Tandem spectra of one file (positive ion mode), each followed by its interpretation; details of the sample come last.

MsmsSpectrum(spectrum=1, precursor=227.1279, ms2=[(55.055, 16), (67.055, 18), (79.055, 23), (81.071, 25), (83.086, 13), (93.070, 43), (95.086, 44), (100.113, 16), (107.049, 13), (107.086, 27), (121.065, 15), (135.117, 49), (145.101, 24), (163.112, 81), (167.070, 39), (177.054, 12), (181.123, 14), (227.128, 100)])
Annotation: C12H19O4+; most likely C12H18O4 as [M+H]+. No structure assigned. Confidence 0.86. Collision energy 27.5.
Annotated peaks: 55.055 C4H7+; 67.055 C5H7+; 79.055 C6H7+; 81.071 C6H9+; 83.086 C6H11+; 93.070 C7H9+; 95.086 C7H11+; 107.049 C7H7O+; 107.086 C8H11+; 121.065 C8H9O+; 135.117 C10H15+; 145.101 C11H13+; 163.112 C11H15O+; 167.070 C9H11O3+; 181.123 C11H17O2+; 227.128 C12H19O4+ precursor

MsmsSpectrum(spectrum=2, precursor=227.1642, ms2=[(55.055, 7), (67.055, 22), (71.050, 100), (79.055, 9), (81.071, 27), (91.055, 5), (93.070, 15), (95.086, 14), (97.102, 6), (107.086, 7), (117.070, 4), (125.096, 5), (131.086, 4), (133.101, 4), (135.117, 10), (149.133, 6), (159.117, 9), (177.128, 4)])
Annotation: Tentatively the lipid FA 12:2;O methyl ester (C13H22O3, [M+H]+). Confidence 0.59. Collision energy 27.5.
Annotated peaks: 55.055 C4H7+; 67.055 C5H7+; 71.050 C4H7O+; 79.055 C6H7+; 81.071 C6H9+; 91.055 C7H7+; 93.070 C7H9+; 95.086 C7H11+; 97.102 C7H13+; 107.086 C8H11+; 125.096 C8H13O+; 131.086 C10H11+; 133.101 C10H13+; 135.117 C10H15+; 149.133 C11H17+; 159.117 C12H15+

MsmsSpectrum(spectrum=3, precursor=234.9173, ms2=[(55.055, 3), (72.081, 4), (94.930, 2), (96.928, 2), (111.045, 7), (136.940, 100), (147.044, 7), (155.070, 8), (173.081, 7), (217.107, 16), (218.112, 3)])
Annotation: Reads as salt cluster ion (C2H6O6PK2+). Confidence 0.97. Collision energy 27.5.

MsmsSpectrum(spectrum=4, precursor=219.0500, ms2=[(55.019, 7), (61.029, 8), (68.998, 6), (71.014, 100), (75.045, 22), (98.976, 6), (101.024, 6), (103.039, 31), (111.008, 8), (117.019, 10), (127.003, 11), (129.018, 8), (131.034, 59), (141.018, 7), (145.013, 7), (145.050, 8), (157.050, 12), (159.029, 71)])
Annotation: C8H11O7+; most likely C8H10O7 as [M+H]+. No structure assigned. Confidence 0.89. Collision energy 27.5.
Annotated peaks: 55.019 C3H3O+; 61.029 C2H5O2+; 68.998 C3HO2+; 71.014 C3H3O2+; 75.045 C3H7O2+; 101.024 C4H5O3+; 103.039 C4H7O3+; 111.008 C5H3O3+; 117.019 C4H5O4+; 127.003 C5H3O4+; 129.018 C5H5O4+; 131.034 C5H7O4+; 141.018 C6H5O4+; 145.013 C5H5O5+; 145.050 C6H9O4+; 157.050 C7H9O4+; 159.029 C6H7O5+

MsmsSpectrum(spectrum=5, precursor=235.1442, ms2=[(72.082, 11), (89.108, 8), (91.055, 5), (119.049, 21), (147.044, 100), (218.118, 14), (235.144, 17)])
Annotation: Likely Coumaroyl putrescin, NCCCCNC(=O)C=Cc1ccc(O)cc1 (C13H18N2O2, [M+H]+). Class: Cinnamic acids and derivatives. Confidence 0.90. Collision energy 27.5.
Annotated peaks: 72.082 C4H10N+ (*CCCCN); 89.108 C4H13N2+ (*NCCCCN); 91.055 C7H7+ benzyl/tropylium; 119.049 C8H7O+ (*C=Cc1ccc(O)cc1); 147.044 C9H7O2+ coumaroyl acylium; 218.118 C13H16NO2+; 235.144 C13H19N2O2+ precursor
Chance of each structure for C13H18N2O2 [M+H]+: Coumaroyl putrescin, NCCCCNC(=O)C=Cc1ccc(O)cc1: 90%; not listed: 10%

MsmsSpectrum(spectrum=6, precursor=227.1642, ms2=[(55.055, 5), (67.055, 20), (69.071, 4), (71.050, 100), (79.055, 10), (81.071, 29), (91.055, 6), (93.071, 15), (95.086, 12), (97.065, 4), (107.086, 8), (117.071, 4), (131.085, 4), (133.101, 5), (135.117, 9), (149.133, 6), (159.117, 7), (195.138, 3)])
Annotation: Tentatively the lipid FA 12:2;O methyl ester (C13H22O3, [M+H]+). Confidence 0.59. Collision energy 27.5.
Annotated peaks: 55.055 C4H7+; 67.055 C5H7+; 69.071 C5H9+; 71.050 C4H7O+; 79.055 C6H7+; 81.071 C6H9+; 91.055 C7H7+; 93.071 C7H9+; 95.086 C7H11+; 107.086 C8H11+; 133.101 C10H13+; 135.117 C10H15+; 149.133 C11H17+; 159.117 C12H15+

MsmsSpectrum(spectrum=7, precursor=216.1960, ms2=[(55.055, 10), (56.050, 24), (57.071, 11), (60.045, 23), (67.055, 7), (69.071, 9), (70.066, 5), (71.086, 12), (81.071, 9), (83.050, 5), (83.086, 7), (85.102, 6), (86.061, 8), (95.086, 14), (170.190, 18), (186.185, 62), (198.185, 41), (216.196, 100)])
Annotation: Tentatively 2-amino-1-hydroxydodecan-3-one, CCCCCCCCCC(=O)C(N)CO (C12H25NO2, [M+H]+). Confidence 0.65. Collision energy 27.5.
Annotated peaks: 55.055 C4H7+; 56.050 C3H6N+; 57.071 C4H9+; 60.045 C2H6NO+; 67.055 C5H7+; 69.071 C5H9+; 70.066 C4H8N+; 71.086 C5H11+; 81.071 C6H9+; 83.050 C5H7O+; 83.086 C6H11+; 85.102 C6H13+; 86.061 C4H8NO+; 95.086 C7H11+; 170.190 C11H24N+; 186.185 C11H24NO+; 198.185 C12H24NO+; 216.196 C12H26NO2+ precursor
Chance of each structure for C12H25NO2 [M+H]+: 2-amino-1-hydroxydodecan-3-one, CCCCCCCCCC(=O)C(N)CO: 65%; 4-amino-2-octyloxolan-3-ol, CCCCCCCCC1OCC(N)C1O: 4%; not listed: 31%

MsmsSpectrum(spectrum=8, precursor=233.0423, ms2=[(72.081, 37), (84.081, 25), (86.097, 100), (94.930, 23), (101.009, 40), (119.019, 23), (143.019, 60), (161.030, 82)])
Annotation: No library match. Formula: undetermined. Small ions: 84.081 C5H10N+, 72.081 C4H10N+. Commonly read as 84.081 (lysine or pipecolate immonium), though other structures fit. Collision energy 27.5.

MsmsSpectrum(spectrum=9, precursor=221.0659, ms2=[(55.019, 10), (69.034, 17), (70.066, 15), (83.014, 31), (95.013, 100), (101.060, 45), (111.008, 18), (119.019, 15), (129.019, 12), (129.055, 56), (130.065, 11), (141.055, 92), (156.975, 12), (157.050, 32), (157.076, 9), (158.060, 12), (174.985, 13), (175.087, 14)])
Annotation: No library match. Formula: undetermined. Losses from the precursor: CH2O2 + H2O to 157.050. Small ions: 157.050 C7H9O4+, 141.055 C7H9O3+, 129.055 C6H9O3+, 129.019 C5H5O4+, 101.060 C5H9O2+. Collision energy 27.5.

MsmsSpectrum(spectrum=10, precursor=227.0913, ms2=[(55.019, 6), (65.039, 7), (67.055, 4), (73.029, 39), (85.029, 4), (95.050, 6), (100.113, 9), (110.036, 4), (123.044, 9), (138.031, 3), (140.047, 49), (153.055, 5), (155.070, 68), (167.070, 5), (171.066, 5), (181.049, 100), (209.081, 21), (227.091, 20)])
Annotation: Tentatively COc1cc(C(=O)CCO)cc(OC)c1O (C11H14O5, [M+H]+). Class: Organooxygen compounds. Confidence 0.67. Collision energy 27.5.
Annotated peaks: 55.019 C3H3O+; 65.039 C5H5+; 73.029 C3H5O2+; 95.050 C6H7O+; 123.044 C7H7O2+; 140.047 C7H8O3+•; 153.055 C8H9O3+; 155.070 C8H11O3+; 167.070 C9H11O3+; 171.066 C8H11O4+; 181.049 C9H9O4+; 209.081 C11H13O4+; 227.091 C11H15O5+ precursor
Chance of each structure for C11H14O5 [M+H]+: COc1cc(C(=O)CCO)cc(OC)c1O: 67%; not listed: 33%

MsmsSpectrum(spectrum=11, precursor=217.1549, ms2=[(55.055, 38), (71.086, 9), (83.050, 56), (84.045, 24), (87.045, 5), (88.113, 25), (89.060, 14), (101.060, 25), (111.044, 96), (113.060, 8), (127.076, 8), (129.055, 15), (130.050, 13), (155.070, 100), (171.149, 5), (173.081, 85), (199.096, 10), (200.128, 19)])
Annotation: Tentative composition C10H21N2O3+. The call may need more than this one scan. Confidence 0.78. Collision energy 27.5.
Annotated peaks: 55.055 C4H7+; 71.086 C5H11+; 83.050 C5H7O+; 84.045 C4H6NO+; 87.045 C4H7O2+; 88.113 C5H14N+; 89.060 C4H9O2+; 101.060 C5H9O2+; 111.044 C6H7O2+; 113.060 C6H9O2+; 127.076 C7H11O2+; 129.055 C6H9O3+; 130.050 C5H8NO3+; 171.149 C9H19N2O+; 200.128 C10H18NO3+
Chance of each structure for C10H20N2O3 [M+H]+: 2-amino-5-oxo-5-(pentylamino)pentanoic acid, CCCCCNC(=O)CCC(N)C(=O)O: 13%; CC(C)CCNC(=O)CCC(N)C(=O)O (in silico): 6%; 2-amino-5-(2-methylbutylamino)-5-oxopentanoic acid, CCC(C)CNC(=O)CCC(N)C(=O)O (in silico): 4%; not listed: 77%

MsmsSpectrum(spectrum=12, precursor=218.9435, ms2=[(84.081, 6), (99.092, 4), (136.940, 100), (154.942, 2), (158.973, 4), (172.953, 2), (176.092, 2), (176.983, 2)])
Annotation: Likely inorganic or metal-containing ion. Confidence 0.80. Collision energy 27.5.

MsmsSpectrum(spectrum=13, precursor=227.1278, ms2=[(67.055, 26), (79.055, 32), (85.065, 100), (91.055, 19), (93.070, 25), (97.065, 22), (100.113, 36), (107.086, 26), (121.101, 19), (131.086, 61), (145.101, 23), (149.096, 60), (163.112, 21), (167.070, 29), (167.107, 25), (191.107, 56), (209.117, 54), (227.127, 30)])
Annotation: Likely 12-hydroxyjasmonic acid, O=C(O)CC1CCC(=O)C1CC=CCCO (C12H18O4, [M+H]+). Class: Fatty Acyls. Confidence 0.86. Collision energy 27.5.
Annotated peaks: 67.055 C5H7+; 79.055 C6H7+; 85.065 C5H9O+ (*CC=CCCO); 91.055 C7H7+; 93.070 C7H9+; 97.065 C6H9O+; 107.086 C8H11+; 121.101 C9H13+; 131.086 C10H11+; 145.101 C11H13+; 149.096 C10H13O+; 163.112 C11H15O+; 167.070 C9H11O3+; 167.107 C10H15O2+ (*C1CCC(=O)C1CC=CCCO); 191.107 C12H15O2+; 209.117 C12H17O3+; 227.127 C12H19O4+ precursor
Chance of each structure for C12H18O4 [M+H]+: 12-hydroxyjasmonic acid, O=C(O)CC1CCC(=O)C1CC=CCCO: 86%; 5-[2-(5-acetyloxolan-2-yl)ethyl]oxolan-2-one, CC(=O)C1CCC(CCC2CCC(=O)O2)O1: 3%; not listed: 11%

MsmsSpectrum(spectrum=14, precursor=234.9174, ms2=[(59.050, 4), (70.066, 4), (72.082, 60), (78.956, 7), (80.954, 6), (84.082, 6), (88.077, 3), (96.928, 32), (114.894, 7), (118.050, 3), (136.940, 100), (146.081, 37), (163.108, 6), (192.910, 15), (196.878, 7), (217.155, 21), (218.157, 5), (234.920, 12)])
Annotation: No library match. Formula: undetermined. Losses from the precursor: H3PO4 to 136.940. Collision energy 27.5.

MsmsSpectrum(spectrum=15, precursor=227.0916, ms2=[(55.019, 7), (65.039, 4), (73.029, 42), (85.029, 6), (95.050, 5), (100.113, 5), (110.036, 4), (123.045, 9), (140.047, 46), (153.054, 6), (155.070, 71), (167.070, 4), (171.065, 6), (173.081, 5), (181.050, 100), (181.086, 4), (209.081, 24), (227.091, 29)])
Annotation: Tentatively COc1cc(C(=O)CCO)cc(OC)c1O (C11H14O5, [M+H]+). Class: Organooxygen compounds. Confidence 0.67. Collision energy 27.5.
Annotated peaks: 55.019 C3H3O+; 65.039 C5H5+; 73.029 C3H5O2+; 85.029 C4H5O2+; 95.050 C6H7O+; 123.045 C7H7O2+; 140.047 C7H8O3+•; 153.054 C8H9O3+; 155.070 C8H11O3+; 171.065 C8H11O4+; 173.081 C8H13O4+; 181.050 C9H9O4+; 209.081 C11H13O4+; 227.091 C11H15O5+ precursor
Chance of each structure for C11H14O5 [M+H]+: COc1cc(C(=O)CCO)cc(OC)c1O: 67%; not listed: 33%

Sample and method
Study organism: Sagittaria trifolia
Mass spectrometer: Q Exactive
Dataset: Reference metabolome of Sagittaria trifolia, several tissues, redundant spectra removed
